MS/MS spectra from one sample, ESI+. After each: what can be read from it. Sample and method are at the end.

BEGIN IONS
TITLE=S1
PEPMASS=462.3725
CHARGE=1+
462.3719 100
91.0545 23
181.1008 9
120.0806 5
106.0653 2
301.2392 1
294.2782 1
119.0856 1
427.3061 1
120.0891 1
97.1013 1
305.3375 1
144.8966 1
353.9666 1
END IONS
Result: Peaks explained: 181.1008 C14H13+, 120.0806 C8H10N+, 119.0856 C9H11+, 106.0653 C7H8N+, 91.0545 C7H7+. A weak lead: FA 18:1 amide of dibenzylamine, C32H47NO, [M+H]+. Confidence 0.69. tR 7.1 min. Collision energy 25.

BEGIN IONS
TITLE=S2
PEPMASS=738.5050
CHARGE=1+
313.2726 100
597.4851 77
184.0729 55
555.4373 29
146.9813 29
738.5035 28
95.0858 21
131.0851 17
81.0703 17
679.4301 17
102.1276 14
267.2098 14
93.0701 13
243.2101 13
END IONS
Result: Peaks explained: 555.4373 C29H64O7P+, 184.0729 C5H15NO4P+, 95.0858 C7H11+. Composition C41H73NO8P+; not identified further. tR 7.1 min. Collision energy 25.

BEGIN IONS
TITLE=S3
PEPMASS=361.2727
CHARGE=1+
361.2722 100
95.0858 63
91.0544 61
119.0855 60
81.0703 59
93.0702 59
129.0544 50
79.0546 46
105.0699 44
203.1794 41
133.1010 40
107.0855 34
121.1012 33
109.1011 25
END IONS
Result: Low-mass fragments fit 119.0855 C9H11+, 95.0858 C7H11+, 91.0544 C7H7+. Formula: undetermined. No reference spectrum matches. tR 7.1 min. Collision energy 25.

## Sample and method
Mass spectrometer: Thermo Q Exactive Plus Orbitrap
Study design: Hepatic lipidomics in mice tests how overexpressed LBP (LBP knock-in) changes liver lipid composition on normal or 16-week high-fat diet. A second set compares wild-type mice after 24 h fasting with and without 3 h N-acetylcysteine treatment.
Method: positive mode, reversed phase C18
Run type: pooled QC
This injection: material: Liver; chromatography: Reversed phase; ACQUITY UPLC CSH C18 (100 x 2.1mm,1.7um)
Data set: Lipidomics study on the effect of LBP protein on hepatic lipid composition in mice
